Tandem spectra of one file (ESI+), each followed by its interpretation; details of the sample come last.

{"spectrum_id": 1, "pepmass": 441.2604, "charge": "1+", "msms": [[69.0701,71,"C5H9+"],[95.0855,66,"C7H11+"],[97.1011,67,"C7H13+"],[98.9841,316,"H4O4P+"],[155.0103,775,"C3H8O5P+"],[165.0910,216,"C10H13O2+"],[173.0211,97,"C3H10O6P+"],[185.1535,999,"C11H21O2+"],[186.1569,202],[229.0471,93,"C6H14O7P+"]]}
Interpretation: Tentative composition C20H42O8P+. A better scan would help confirm this. Confidence 0.55. Observed at 5.5 min.

{"spectrum_id": 2, "pepmass": 679.4597, "charge": "1+", "msms": [[81.0699,52,"C6H9+"],[87.0440,154,"C4H7O2+"],[89.0597,461,"C4H9O2+"],[91.0537,50,"C7H7+"],[95.0853,116,"C7H11+"],[133.0862,192],[162.1127,138],[387.1501,48],[405.1621,52],[679.4609,999,"C33H68NaO12+ (precursor)"]]}
Interpretation: [M+Na]+ of C33H68O12; best candidate, uncertain: PPG (11), CC(O)COC(C)COC(C)COC(C)COC(C)COC(C)COC(C)COC(C)COC(C)COC(C)COC(C)CO. This ion alone may not settle the call. Confidence 0.60. Observed at 5.5 min.

{"spectrum_id": 3, "pepmass": 378.3206, "charge": "1+", "msms": [[71.0494,86,"C4H7O+"],[79.0544,176,"C6H7+"],[81.0700,100,"C6H9+"],[85.0648,206,"C5H9O+"],[107.0854,201,"C8H11+"],[125.0961,124,"C8H13O+"],[185.1173,221,"C10H17O3+"],[242.2476,225,"C15H32NO+"],[286.2735,92,"C17H36NO2+ (loss of C3H8O3)"],[378.3216,999,"C20H44NO5+ (precursor)"]]}
Interpretation: Tentative composition C20H44NO5+. Confidence 0.70. Observed at 5.5 min.

{"spectrum_id": 4, "pepmass": 572.4000, "charge": "1+", "msms": [[73.0650,140,"C4H9O+"],[89.0597,159,"C4H9O2+"],[95.0491,125,"C6H7O+"],[133.0859,85],[185.1535,999,"C11H21O2+"],[186.1568,55],[255.1740,54,"C18H23O+"]]}
Interpretation: [M+NH4]+ of C27H54O11; best candidate, uncertain: CCCCCCCCC(=O)OCCOCCOCCOCCOCCOCCOCCOCCOCCO. Confidence 0.63. Observed at 5.6 min.
Possible structures for C27H54O11 [M+NH4]+ (probability): CCCCCCCCC(=O)OCCOCCOCCOCCOCCOCCOCCOCCOCCO, p=0.63 | not listed, p=0.37

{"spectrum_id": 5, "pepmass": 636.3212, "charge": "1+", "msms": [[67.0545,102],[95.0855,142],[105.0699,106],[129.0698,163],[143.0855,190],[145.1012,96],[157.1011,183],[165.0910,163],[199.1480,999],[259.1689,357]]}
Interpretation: By mass alone: 157.1011 C12H13+, 145.1012 C11H13+, 143.0855 C11H11+, 129.0698 C10H9+, 105.0699 C8H9+, 95.0855 C7H11+, 67.0545 C5H7+. Ranked ion formulas (unconfirmed): C29H50NO14+ 0.47. Observed at 5.6 min.

{"spectrum_id": 6, "pepmass": 675.3708, "charge": "1+", "msms": [[59.0495,120,"C3H7O+"],[87.0440,170,"C4H7O2+"],[89.0597,413,"C4H9O2+"],[133.0859,243],[185.1536,276,"C11H21O2+"],[431.2467,221,"C18H39O11+"],[449.2574,457],[481.3280,184,"C29H46NaO4+"],[499.3388,999,"C29H48NaO5+"],[500.3424,112]]}
Interpretation: Tentative composition C35H56NaO11+. Confidence 0.60. Observed at 5.6 min.

{"spectrum_id": 7, "pepmass": 533.3255, "charge": "1+", "msms": [[60.0812,118,"C3H10N+"],[85.0285,999,"C4H5O2+"],[130.0499,71,"C5H8NO3+"],[130.0862,58,"C6H12NO2+"],[144.1019,83,"C7H14NO2+"],[209.1900,128,"C14H25O+"],[227.2007,75,"C14H27O2+"],[288.1986,68,"C15H30NO2S+"],[311.2209,204,"C18H31O4+"],[533.3268,761,"C26H49N2O7S+ (precursor)"]]}
Interpretation: C26H49N2O7S+; most likely C26H48N2O7S as [M+H]+. No structure assigned. Confidence 0.71. Observed at 5.6 min.

{"spectrum_id": 8, "pepmass": 493.2404, "charge": "1+", "msms": [[81.0699,298,"C6H9+"],[95.0855,275,"C7H11+"],[119.0854,321,"C9H11+"],[165.0910,516,"C10H13O2+"],[175.1481,648,"C13H19+"],[195.0028,381],[373.1986,376,"C20H30NaO5+"],[405.1617,424],[433.2193,651,"C22H34NaO7+ (loss of C2H4O2)"],[493.2410,999,"C24H38NaO9+ (precursor)"]]}
Interpretation: C24H38NaO9+; most likely C24H38O9 as [M+Na]+. No structure assigned. Confidence 0.88. Observed at 5.5 min.

{"spectrum_id": 9, "pepmass": 302.2142, "charge": "1+", "msms": [[67.0545,190,"C5H7+"],[69.0702,204,"C5H9+"],[81.0700,447,"C6H9+"],[83.0856,200,"C6H11+"],[95.0855,518,"C7H11+"],[109.1012,457,"C8H13+"],[133.1011,224],[165.1638,999,"C12H21+"],[189.1637,684,"C14H21+"],[207.1743,329,"C14H23O+ (loss of C2H9NOS)"]]}
Interpretation: Tentative composition C16H32NO2S+. Confidence 0.81. Observed at 5.6 min.

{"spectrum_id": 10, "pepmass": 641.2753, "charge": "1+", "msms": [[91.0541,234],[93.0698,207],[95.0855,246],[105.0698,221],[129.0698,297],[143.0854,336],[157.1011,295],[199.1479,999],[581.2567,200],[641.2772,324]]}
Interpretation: Precursor loses C2H4O2 to 581.2567. By mass alone: 157.1011 C12H13+, 143.0854 C11H11+, 129.0698 C10H9+, 105.0698 C8H9+, 95.0855 C7H11+, 93.0698 C7H9+, 91.0541 C7H7+. Possible markers: 91.0541 (benzyl or tropylium). Ranked ion formulas (unconfirmed): C26H45N2O16+ 0.37; C38H41O9+ 0.11. Observed at 5.5 min.

{"spectrum_id": 11, "pepmass": 324.1407, "charge": "1+", "msms": [[62.0604,424,"C2H8NO+"],[81.0699,400,"C6H9+"],[84.0445,296,"C4H6NO+"],[95.0855,263,"C7H11+"],[102.0549,418,"C4H8NO2+"],[123.1167,694,"C9H15+"],[155.0314,999,"C5H8NaO4+"],[263.1613,496],[277.1403,659],[324.1417,276,"C14H23NNaO6+ (precursor)"]]}
Interpretation: C14H23NNaO6+; most likely C14H23NO6 as [M+Na]+. No structure assigned. A better scan would help confirm this. Confidence 0.89. Observed at 5.5 min.

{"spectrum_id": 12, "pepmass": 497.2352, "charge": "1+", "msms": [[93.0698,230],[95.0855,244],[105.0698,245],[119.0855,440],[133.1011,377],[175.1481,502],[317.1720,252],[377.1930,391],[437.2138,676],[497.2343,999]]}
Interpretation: Precursor loses C2H4O2 to 437.2138, C6H12O6 to 317.1720. By mass alone: 119.0855 C9H11+, 105.0698 C8H9+, 95.0855 C7H11+, 93.0698 C7H9+. Observed at 5.6 min.

{"spectrum_id": 13, "pepmass": 383.3307, "charge": "1+", "msms": [[81.0699,475,"C6H9+"],[95.0854,441,"C7H11+"],[107.0854,345,"C8H11+"],[109.1011,466,"C8H13+"],[121.1011,300,"C9H13+"],[135.1167,304,"C10H15+"],[147.1168,322,"C11H15+"],[215.1794,341,"C16H23+"],[255.2103,301,"C19H27+"],[383.3306,999,"C27H43O+ (precursor)"]]}
Interpretation: The ion is C27H43O+. Likely class: Steroids and steroid derivatives. A better scan would help confirm this. Confidence 0.97. Observed at 5.6 min.

{"spectrum_id": 14, "pepmass": 482.3687, "charge": "1+", "msms": [[57.0339,999,"C3H5O+"],[59.0496,340,"C3H7O+"],[81.0699,229,"C6H9+"],[95.0855,160,"C7H11+"],[99.0804,272,"C6H11O+"],[115.0753,177,"C6H11O2+"],[157.1223,473,"C9H17O2+"],[307.2602,233],[311.2573,531],[423.2358,145]]}
Interpretation: C24H52NO8+; most likely C24H48O8 as [M+NH4]+. No structure assigned. Confidence 0.84. Observed at 5.5 min.
Possible structures for C24H48O8 [M+NH4]+ (probability): C=CCOCC(C)OCC(C)OCC(C)OCC(C)OCC(C)OCC(C)OCC(C)O (in silico), p=0.10 | 1,5,9,13,17,21,25,29-octaoxacyclodotriacontane, C1COCCCOCCCOCCCOCCCOCCCOCCCOCCCOC1, p=0.08 | not listed, p=0.82

{"spectrum_id": 15, "pepmass": 567.2406, "charge": "1+", "msms": [[81.0700,286,"C6H9+"],[89.0598,609,"C4H9O2+"],[93.0698,374,"C7H9+"],[133.0860,295],[145.1013,311,"C11H13+"],[162.1125,775],[185.1324,401,"C14H17+"],[245.1530,313,"C16H21O2+"],[507.2148,427],[567.2375,999,"C26H40NaO12+ (precursor)"]]}
Interpretation: Tentative composition C26H40NaO12+. Confidence 0.59. Observed at 5.5 min.

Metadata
Species: Homo sapiens
MS platform: Q Exactive
Study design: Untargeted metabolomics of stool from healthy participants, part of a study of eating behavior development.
Clinical group: healthy
Extract: ethanol-water (9:1)
Method: C18 RP-UHPLC, Q Exactive, positive mode
Material: stool
Project: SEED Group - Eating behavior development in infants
